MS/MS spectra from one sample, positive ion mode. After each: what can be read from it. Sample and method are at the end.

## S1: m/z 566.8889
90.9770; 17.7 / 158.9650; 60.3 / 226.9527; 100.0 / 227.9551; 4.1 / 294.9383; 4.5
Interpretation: Likely inorganic or metal-containing ion. tR 11.9 min.

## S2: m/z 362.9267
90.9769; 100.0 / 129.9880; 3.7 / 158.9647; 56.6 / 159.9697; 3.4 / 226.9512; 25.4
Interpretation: Probably not a sample metabolite as such: salt cluster ion, C5H5O10Na6+. tR 11.4 min.

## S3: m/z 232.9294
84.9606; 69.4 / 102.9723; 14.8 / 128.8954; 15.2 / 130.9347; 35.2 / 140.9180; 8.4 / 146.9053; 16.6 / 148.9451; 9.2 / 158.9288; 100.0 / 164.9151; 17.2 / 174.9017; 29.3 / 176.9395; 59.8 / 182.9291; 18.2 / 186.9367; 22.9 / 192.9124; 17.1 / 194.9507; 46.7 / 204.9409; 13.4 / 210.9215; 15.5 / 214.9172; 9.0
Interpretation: Likely inorganic or metal-containing ion. tR 12.3 min.

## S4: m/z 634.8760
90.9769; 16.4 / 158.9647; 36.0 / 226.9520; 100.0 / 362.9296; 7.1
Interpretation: Likely inorganic or metal-containing ion. tR 12.0 min.

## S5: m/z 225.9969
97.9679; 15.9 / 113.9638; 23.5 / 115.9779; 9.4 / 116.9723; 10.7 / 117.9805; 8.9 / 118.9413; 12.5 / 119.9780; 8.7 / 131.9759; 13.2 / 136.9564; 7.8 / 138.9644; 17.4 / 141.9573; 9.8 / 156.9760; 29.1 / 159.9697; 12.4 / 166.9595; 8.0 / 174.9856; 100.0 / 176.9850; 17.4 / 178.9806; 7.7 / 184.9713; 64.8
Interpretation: Likely inorganic or metal-containing ion. A better scan would help confirm this. tR 12.5 min.

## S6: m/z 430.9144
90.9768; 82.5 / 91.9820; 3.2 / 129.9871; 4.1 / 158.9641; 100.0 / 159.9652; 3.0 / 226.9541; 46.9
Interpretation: Likely inorganic or metal-containing ion. tR 11.3 min.

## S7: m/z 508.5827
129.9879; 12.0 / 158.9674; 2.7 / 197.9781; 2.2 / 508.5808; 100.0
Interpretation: Ion formula probably C35H74N+. A better scan would help confirm this. tR 11.8 min.

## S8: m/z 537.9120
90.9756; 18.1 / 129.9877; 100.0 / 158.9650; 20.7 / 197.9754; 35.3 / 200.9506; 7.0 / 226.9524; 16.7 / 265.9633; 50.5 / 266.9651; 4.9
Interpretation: Likely inorganic or metal-containing ion. tR 11.8 min.

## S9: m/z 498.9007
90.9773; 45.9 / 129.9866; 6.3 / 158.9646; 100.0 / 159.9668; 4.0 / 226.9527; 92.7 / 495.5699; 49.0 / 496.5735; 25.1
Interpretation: Likely inorganic or metal-containing ion. tR 11.3 min.

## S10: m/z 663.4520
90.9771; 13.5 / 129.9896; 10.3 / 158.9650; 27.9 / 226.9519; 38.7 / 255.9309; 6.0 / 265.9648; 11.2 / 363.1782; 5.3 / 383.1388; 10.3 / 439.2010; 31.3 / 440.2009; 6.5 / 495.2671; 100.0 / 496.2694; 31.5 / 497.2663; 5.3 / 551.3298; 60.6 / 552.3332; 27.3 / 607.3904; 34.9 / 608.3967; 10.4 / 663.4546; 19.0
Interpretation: Tentatively Tris(2,4-di-tert-butylphenyl)phosphate, CC(C)(C)c1ccc(OP(=O)(Oc2ccc(C(C)(C)C)cc2C(C)(C)C)Oc2ccc(C(C)(C)C)cc2C(C)(C)C)c(C(C)(C)C)c1 (C42H63O4P, [M+H]+). tR 11.4 min.

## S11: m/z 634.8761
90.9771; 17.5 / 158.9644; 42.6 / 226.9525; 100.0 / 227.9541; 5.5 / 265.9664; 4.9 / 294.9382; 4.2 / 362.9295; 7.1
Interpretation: Likely inorganic or metal-containing ion. tR 10.9 min.

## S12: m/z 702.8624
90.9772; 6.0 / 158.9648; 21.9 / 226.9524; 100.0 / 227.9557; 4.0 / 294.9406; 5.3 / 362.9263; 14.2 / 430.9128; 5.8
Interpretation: Probably not a sample metabolite as such: salt cluster ion, C7H14O21P2Na9+. tR 12.2 min.

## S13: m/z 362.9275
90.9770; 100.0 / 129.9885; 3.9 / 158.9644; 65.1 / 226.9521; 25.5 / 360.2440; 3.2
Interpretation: Likely inorganic or metal-containing ion. tR 11.9 min.

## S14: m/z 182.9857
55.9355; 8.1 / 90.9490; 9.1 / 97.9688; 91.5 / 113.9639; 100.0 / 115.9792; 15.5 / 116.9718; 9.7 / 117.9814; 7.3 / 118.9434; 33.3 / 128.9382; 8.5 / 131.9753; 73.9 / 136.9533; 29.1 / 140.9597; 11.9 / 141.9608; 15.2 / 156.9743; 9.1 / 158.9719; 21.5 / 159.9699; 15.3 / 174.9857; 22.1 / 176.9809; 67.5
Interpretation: Likely inorganic or metal-containing ion. tR 12.5 min.

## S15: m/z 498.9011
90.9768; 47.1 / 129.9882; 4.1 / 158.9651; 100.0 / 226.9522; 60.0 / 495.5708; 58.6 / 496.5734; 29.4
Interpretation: Likely inorganic or metal-containing ion. tR 11.8 min.

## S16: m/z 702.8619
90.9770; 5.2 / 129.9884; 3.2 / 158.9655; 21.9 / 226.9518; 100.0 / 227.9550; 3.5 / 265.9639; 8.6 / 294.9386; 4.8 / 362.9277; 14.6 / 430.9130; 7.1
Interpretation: Probably not a sample metabolite as such: salt cluster ion, C7H14O21P2Na9+. tR 11.4 min.

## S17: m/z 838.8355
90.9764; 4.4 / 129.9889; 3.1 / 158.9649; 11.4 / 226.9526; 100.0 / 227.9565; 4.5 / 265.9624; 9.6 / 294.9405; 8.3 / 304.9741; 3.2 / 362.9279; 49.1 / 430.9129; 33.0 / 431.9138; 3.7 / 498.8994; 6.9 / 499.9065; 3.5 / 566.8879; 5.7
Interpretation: Probably not a sample metabolite as such: salt cluster ion, C9H8O17F12P2Na7+. tR 11.9 min.

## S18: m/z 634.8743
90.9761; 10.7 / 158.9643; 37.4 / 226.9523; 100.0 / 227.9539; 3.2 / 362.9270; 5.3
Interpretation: Likely inorganic or metal-containing ion. tR 11.4 min.

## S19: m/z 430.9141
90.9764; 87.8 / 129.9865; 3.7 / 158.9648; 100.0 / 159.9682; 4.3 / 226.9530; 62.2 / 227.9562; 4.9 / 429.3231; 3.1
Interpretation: Likely inorganic or metal-containing ion. tR 11.8 min.

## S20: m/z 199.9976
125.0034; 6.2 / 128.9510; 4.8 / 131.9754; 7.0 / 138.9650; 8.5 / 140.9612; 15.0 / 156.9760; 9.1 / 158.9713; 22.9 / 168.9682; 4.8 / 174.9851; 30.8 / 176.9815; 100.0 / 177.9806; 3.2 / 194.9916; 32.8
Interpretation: Likely inorganic or metal-containing ion. tR 12.4 min.

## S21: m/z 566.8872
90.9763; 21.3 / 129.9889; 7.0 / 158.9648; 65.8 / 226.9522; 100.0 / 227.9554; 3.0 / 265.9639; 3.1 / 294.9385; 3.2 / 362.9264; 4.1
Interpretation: Likely inorganic or metal-containing ion. tR 11.4 min.

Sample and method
Source: Mus musculus
Instrument: impact
Preparation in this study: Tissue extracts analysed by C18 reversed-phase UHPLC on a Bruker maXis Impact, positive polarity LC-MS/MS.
Material: cervix
Method: C18 RP-UHPLC positive maXis Impact
Treatment: Trichomonas colonization
